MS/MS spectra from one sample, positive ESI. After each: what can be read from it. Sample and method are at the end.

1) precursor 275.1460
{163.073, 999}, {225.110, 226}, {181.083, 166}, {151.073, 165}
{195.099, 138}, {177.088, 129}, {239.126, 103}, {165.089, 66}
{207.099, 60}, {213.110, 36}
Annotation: Unknown. RT 193 s.

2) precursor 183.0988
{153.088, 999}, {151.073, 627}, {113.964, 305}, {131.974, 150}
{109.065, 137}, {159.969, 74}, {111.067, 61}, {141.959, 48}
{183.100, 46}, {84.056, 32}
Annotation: Small ions: 111.067 C4H7N4+, 109.065 C7H9O+. RT 81 s.

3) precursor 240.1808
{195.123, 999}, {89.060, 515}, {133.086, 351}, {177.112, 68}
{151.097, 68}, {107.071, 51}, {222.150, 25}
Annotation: Small ions: 151.097 C6H15O4+, 107.071 C4H11O3+. RT 42 s.

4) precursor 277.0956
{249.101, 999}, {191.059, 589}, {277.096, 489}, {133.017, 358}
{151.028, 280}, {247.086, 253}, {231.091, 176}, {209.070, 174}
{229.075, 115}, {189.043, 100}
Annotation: Likely calcium adduct ion: CaC10H21O6+. RT 198 s.

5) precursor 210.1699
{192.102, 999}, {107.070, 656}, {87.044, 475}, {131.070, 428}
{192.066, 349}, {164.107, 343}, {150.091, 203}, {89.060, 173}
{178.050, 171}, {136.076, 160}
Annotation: Small ions: 107.070 C4H11O3+. RT 125 s.

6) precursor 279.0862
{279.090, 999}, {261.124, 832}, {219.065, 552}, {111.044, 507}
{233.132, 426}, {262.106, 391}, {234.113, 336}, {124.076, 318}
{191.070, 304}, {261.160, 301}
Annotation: Small ions: 124.076 C7H10NO+, 111.044 C6H7O2+. RT 185 s.

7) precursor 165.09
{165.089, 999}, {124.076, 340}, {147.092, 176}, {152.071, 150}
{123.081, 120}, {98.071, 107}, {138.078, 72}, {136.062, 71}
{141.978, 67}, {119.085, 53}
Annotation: Small ions: 138.078 C5H8N5+, 136.062 C5H6N5+, 124.076 C7H10NO+, 123.081 C8H11O+, 119.085 C9H11+, 98.071 C4H8N3+. RT 164 s.

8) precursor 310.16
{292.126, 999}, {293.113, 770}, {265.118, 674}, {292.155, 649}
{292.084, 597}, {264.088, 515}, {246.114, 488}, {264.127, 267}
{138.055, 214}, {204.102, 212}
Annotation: Small ions: 138.055 C7H8NO2+. RT 69 s.

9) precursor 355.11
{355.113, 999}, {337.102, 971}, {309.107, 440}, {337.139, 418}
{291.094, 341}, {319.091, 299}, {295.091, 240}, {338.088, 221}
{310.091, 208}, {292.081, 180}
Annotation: Unassigned. RT 66 s.

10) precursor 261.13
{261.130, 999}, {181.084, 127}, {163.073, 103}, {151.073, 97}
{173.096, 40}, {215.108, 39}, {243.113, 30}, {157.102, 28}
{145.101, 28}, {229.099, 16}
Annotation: Small ions: 157.102 C12H13+, 145.101 C11H13+. RT 191 s.

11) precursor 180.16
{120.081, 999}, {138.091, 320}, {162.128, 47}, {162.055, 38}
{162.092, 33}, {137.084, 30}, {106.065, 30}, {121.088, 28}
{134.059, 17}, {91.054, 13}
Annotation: No confident match or formula. RT 133 s.

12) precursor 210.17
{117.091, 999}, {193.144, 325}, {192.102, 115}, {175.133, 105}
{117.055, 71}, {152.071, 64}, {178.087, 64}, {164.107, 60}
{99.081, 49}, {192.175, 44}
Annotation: Unknown. RT 193 s.

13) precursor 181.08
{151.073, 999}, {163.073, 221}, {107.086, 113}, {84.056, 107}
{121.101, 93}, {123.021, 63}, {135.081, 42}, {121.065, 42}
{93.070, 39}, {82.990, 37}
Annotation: Small ions: 121.101 C9H13+, 107.086 C8H11+, 84.056 C3H6N3+. RT 203 s.

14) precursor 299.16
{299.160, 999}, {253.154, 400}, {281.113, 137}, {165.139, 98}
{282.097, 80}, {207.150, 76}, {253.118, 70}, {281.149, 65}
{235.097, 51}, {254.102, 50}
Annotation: Small ions: 165.139 C10H17N2+. RT 137 s.

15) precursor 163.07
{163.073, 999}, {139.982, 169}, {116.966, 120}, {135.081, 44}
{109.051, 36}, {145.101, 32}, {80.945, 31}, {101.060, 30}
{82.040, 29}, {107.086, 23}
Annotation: Small ions: 109.051 C4H5N4+, 82.040 C3H4N3+. RT 201 s.

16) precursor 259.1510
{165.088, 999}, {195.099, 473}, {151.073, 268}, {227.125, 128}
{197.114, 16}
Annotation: No confident match or formula. RT 172 s.

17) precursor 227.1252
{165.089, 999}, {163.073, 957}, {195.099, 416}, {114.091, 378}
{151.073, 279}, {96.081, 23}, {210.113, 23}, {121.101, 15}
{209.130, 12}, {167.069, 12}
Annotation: Unassigned. RT 158 s.

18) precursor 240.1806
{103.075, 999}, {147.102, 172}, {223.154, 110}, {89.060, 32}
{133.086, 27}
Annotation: No annotation. RT 219 s.

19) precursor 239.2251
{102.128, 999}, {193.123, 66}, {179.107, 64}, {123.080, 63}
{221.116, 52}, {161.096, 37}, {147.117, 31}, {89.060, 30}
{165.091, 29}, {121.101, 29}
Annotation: Small ions: 102.128 C6H16N+. RT 52 s.

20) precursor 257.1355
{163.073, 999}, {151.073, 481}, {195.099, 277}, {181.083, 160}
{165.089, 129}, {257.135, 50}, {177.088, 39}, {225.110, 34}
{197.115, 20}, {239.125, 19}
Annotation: Unknown. RT 219 s.

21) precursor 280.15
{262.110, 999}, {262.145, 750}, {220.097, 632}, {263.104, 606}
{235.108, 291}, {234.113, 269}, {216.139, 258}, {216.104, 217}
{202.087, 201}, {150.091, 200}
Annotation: Unassigned. RT 69 s.

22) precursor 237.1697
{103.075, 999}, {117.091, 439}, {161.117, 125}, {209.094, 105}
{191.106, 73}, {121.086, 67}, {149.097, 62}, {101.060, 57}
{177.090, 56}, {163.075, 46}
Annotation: Small ions: 161.117 C8H17O3+, 121.086 C5H13O3+, 117.091 C6H13O2+, 103.075 C5H11O2+. RT 230 s.

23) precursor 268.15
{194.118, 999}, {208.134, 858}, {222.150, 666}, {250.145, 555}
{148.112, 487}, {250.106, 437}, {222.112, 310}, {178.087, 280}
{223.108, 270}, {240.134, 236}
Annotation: Small ions: 148.112 C10H14N+. RT 88 s.

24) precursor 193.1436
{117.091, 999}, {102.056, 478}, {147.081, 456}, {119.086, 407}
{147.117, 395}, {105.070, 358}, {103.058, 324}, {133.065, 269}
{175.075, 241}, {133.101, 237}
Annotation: Small ions: 117.091 C6H13O2+. RT 213 s.

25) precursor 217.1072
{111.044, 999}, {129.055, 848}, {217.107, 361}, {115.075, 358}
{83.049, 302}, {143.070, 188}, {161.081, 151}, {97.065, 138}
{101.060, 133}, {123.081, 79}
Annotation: Small ions: 161.081 C7H13O4+, 143.070 C7H11O3+, 129.055 C6H9O3+, 123.081 C8H11O+, 115.075 C6H11O2+, 111.044 C6H7O2+, 101.060 C5H9O2+, 97.065 C6H9O+, 83.049 C5H7O+. RT 225 s.

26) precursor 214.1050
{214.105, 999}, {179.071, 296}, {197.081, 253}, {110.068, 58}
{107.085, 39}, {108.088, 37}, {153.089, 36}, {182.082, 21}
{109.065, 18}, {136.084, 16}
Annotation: Unknown. RT 222 s.

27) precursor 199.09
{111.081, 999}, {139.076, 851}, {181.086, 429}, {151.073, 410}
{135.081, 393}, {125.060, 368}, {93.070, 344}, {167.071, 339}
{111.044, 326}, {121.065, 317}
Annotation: Small ions: 135.081 C9H11O+, 121.065 C8H9O+, 111.081 C7H11O+, 93.070 C7H9+. RT 213 s.

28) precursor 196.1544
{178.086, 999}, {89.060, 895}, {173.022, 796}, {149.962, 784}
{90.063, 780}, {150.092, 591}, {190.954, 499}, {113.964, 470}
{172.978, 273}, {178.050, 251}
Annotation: No confident match or formula. RT 62 s.

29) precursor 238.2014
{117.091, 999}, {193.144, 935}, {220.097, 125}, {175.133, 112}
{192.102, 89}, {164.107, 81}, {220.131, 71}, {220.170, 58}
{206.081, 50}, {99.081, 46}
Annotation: Unassigned. RT 200 s.

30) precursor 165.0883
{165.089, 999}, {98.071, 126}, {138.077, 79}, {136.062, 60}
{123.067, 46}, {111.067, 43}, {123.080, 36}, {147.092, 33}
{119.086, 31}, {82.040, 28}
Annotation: Small ions: 138.077 C5H8N5+, 136.062 C5H6N5+, 123.080 C8H11O+, 123.067 C5H7N4+, 111.067 C4H7N4+, 98.071 C4H8N3+, 82.040 C3H4N3+. RT 170 s.

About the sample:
Source given for the study: environmental samples
MS platform: Q Exactive
Method: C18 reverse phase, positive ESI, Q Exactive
Latitude and longitude as deposited: 34.85 N, 121.40 W
Dataset: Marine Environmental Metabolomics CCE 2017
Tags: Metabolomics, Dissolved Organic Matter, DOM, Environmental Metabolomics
